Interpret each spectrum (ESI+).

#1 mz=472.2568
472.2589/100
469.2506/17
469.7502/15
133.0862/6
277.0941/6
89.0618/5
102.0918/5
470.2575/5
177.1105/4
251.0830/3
Small ions: 133.0862 C6H13O3+, 102.0918 C5H12NO+. Possible markers: 133.0862 (polyethylene glycol unit). Retention 3.8 min.

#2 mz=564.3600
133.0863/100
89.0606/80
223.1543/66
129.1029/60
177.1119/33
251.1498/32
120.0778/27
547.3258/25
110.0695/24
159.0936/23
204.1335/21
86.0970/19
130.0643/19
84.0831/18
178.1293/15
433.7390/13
Likely dodecaethylene glycol, OCCOCCOCCOCCOCCOCCOCCOCCOCCOCCOCCOCCO (C24H50O13, [M+NH4]+). Retention 3.3 min.
Fragment ions: 251.1498 C11H23O6+ (piece *COCCOCCOCCOCCOCCO); 223.1543 C10H23O5+ (piece *CCOCCOCCOCCOCCO); 177.1119 C8H17O4+ (piece *CCOCCOCCOCCO); 133.0863 C6H13O3+ (piece *CCOCCOCCO); 89.0606 C4H9O2+ (piece *CCOCCO)
Chance of each structure for C24H50O13 [M+NH4]+: dodecaethylene glycol, OCCOCCOCCOCCOCCOCCOCCOCCOCCOCCOCCOCCO, p=78%; something else, p=22%

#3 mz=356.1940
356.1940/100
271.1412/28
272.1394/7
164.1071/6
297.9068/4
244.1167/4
C18H27N3NaO3+; most likely C18H27N3O3 as [M+Na]+. No structure assigned. Another ion of the same compound would help confirm this. Retention 3.0 min.
Fragment ions: 356.1940 C18H27N3NaO3+ precursor; 271.1412 C14H20N2NaO2+ (loss of C4H7NO); 164.1071 C10H14NO+ (loss of C8H13N2NaO2)

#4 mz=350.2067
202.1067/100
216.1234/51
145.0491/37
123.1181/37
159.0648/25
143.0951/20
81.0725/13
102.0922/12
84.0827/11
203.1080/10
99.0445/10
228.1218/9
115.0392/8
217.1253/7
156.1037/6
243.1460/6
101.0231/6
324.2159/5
C18H28N3O4+; most likely C18H27N3O4 as [M+H]+. No structure assigned. A better scan would help confirm this. Retention 3.2 min.
Fragment ions: 228.1218 C11H18NO4+ (loss of C7H10N2); 216.1234 C10H18NO4+ (loss of C8H10N2); 202.1067 C9H16NO4+ (loss of C9H12N2); 159.0648 C7H11O4+ (loss of C11H17N3); 145.0491 C6H9O4+; 115.0392 C5H7O3+; 102.0922 C5H12NO+; 101.0231 C4H5O3+; 99.0445 C5H7O2+
Chance of each structure for C18H27N3O4 [M+H]+: Leu-Ala-Phe, CC(C)CC(N)C(=O)NC(C)C(=O)NC(Cc1ccccc1)C(=O)O, p=6%; Phe-Ala-Ile, CCC(C)C(NC(=O)C(C)NC(=O)C(N)Cc1ccccc1)C(=O)O, p=6%; Phe-Ile-Ala, CCC(C)C(NC(=O)C(N)Cc1ccccc1)C(=O)NC(C)C(=O)O, p=4%; Ala-Phe-Leu, CC(C)CC(NC(=O)C(Cc1ccccc1)NC(=O)C(C)N)C(=O)O, p=4%; Phe-Leu-Ala, CC(C)CC(NC(=O)C(N)Cc1ccccc1)C(=O)NC(C)C(=O)O, p=4%; something else, p=76%

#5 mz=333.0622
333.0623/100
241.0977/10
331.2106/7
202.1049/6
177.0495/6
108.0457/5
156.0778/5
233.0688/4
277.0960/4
Composition C12H14N4NaO4S+; not identified further. A better scan would help confirm this. Retention 3.8 min.

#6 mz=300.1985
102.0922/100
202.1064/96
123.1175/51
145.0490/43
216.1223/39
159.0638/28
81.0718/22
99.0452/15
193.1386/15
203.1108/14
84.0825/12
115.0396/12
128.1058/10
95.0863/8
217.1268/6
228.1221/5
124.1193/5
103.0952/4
Reads as magnesium adduct ion (MgC12H31NO4Na+). Retention 3.0 min.

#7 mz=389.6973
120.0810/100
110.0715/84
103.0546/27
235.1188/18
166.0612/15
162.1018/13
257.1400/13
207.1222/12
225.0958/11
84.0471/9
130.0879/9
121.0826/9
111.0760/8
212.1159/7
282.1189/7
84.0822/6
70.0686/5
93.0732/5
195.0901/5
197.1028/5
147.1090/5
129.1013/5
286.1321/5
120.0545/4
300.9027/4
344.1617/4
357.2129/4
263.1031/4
Small ions: 162.1018 C9H12N3+, 120.0810 C8H10N+, 103.0546 C8H7+. Possible markers: 120.0810 (phenylalanine immonium). Retention 3.1 min.

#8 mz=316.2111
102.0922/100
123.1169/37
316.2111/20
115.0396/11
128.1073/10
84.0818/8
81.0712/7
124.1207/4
C16H30NO5+; most likely C16H29NO5 as [M+H]+. No structure assigned. A better scan would help confirm this. Retention 2.3 min.
Fragment ions: 316.2111 C16H30NO5+ precursor; 128.1073 C7H14NO+ (loss of C9H16O4); 123.1169 C9H15+ (loss of C7H15NO5); 115.0396 C5H7O3+; 102.0922 C5H12NO+
Chance of each structure for C16H29NO5 [M+H]+: COC(=O)CCC(=O)OCCN1C(C)(C)CC(O)CC1(C)C, p=8%; CC1(C)CC(OC(=O)CCCC(=O)O)CC(C)(C)N1CCO (in silico), p=3%; COC(=O)CCC(=O)OC1CC(C)(C)N(CCO)C(C)(C)C1 (in silico), p=3%; something else, p=86%

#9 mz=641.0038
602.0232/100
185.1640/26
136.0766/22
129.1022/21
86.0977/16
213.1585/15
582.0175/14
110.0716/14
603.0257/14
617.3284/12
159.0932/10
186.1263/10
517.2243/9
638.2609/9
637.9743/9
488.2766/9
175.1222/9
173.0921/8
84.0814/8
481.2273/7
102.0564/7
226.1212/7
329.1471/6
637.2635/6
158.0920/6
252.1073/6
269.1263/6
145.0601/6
Small ions: 173.0921 C7H13N2O3+, 158.0920 C6H12N3O2+, 145.0601 C5H9N2O3+, 129.1022 C6H13N2O+, 84.0814 C5H10N+. Retention 3.3 min.

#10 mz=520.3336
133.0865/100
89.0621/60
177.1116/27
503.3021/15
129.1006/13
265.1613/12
[M+NH4]+ of C22H46O12; best candidate, uncertain: undecaethylene glycol, OCCOCCOCCOCCOCCOCCOCCOCCOCCOCCOCCO. A better scan would help confirm this. Retention 3.2 min.
Fragment ions: 177.1116 C8H17O4+; 133.0865 C6H13O3+
Chance of each structure for C22H46O12 [M+NH4]+: undecaethylene glycol, OCCOCCOCCOCCOCCOCCOCCOCCOCCOCCOCCO, p=55%; CCOC(O)COCCOCCOCCOCCOCCOCCOCCOCCOCCO, p=3%; something else, p=42%

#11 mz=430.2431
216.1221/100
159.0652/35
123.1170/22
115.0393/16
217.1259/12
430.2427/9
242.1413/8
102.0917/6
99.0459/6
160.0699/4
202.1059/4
Likely COC(=O)CCC(=O)OCCN1C(C)(C)CC(OC(=O)CCC(=O)OC)CC1(C)C (C21H35NO8, [M+H]+). Retention 3.4 min.
Fragment ions: 430.2427 C21H36NO8+ precursor; 216.1221 C10H18NO4+; 159.0652 C7H11O4+ (piece *CCOC(=O)CCC(=O)OC); 123.1170 C9H15+; 115.0393 C5H7O3+ (piece *C(=O)CCC(=O)OC); 102.0917 C5H12NO+
Chance of each structure for C21H35NO8 [M+H]+: COC(=O)CCC(=O)OCCN1C(C)(C)CC(OC(=O)CCC(=O)OC)CC1(C)C, p=78%; something else, p=22%

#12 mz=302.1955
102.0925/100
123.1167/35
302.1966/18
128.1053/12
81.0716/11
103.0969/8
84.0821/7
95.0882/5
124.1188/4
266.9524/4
Best ion formula, uncertain: C15H28NO5+. A better scan would help confirm this. Retention 0.7 min.

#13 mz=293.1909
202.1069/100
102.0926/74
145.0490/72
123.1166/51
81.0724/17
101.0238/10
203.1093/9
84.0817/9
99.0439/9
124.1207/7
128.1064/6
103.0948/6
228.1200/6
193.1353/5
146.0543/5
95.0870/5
Small ions: 123.1166 C9H15+. Retention 2.6 min.

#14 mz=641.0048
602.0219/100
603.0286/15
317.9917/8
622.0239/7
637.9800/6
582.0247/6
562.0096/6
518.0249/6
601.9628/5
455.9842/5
Reads as inorganic or metal-containing ion. A better scan would help confirm this. Retention 2.7 min.

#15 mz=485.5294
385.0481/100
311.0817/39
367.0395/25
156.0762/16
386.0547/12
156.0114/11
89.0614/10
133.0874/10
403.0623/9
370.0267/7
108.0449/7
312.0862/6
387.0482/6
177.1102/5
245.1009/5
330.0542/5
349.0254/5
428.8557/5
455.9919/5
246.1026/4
Reads as inorganic or metal-containing ion. A better scan would help confirm this. Retention 3.8 min.

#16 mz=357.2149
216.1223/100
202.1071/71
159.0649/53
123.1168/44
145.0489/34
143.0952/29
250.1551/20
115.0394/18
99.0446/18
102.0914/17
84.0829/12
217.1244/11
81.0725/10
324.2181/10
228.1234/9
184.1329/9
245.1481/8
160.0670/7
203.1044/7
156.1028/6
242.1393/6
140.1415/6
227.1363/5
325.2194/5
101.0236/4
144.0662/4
Reads as magnesium adduct ion (MgC17H34N2O2Cl+). Retention 3.4 min.

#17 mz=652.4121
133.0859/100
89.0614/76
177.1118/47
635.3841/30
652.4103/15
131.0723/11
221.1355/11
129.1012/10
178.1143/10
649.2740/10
Likely HO-PEG14-OH, OCCOCCOCCOCCOCCOCCOCCOCCOCCOCCOCCOCCOCCOCCO (C28H58O15, [M+NH4]+). Retention 3.4 min.
Fragment ions: 652.4103 C28H62NO15+ precursor; 635.3841 C28H59O15+ (loss of NH3); 177.1118 C8H17O4+ (piece *CCOCCOCCOCCO); 133.0859 C6H13O3+ (piece *CCOCCOCCO)
Chance of each structure for C28H58O15 [M+NH4]+: HO-PEG14-OH, OCCOCCOCCOCCOCCOCCOCCOCCOCCOCCOCCOCCOCCOCCO, p=84%; something else, p=16%

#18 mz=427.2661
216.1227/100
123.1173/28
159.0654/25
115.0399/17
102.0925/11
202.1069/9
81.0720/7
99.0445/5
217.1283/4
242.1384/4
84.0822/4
Small ions: 123.1173 C9H15+, 99.0445 C5H7O2+. Retention 3.4 min.

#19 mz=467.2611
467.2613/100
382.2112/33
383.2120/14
C24H36N4NaO4+; most likely C24H36N4O4 as [M+Na]+. No structure assigned. Retention 3.3 min.
Chance of each structure for C24H36N4O4 [M+Na]+: CC(C)NC(=O)N1CCC(CC(=O)O)C(CCN2CC3CC(C2)c2cccc(=O)n2C3)C1, p=14%; CCCNC(=O)N(C)CC1Oc2ncc(C3=CCCC3)cc2C(=O)N(C(C)CO)CC1C, p=6%; something else, p=80%

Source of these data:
Source: Mus musculus
Acquired on: impact
Preparation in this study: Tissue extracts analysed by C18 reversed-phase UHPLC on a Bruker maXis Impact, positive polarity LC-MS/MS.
Method: C18 RP-UHPLC positive maXis Impact
Material: cervix
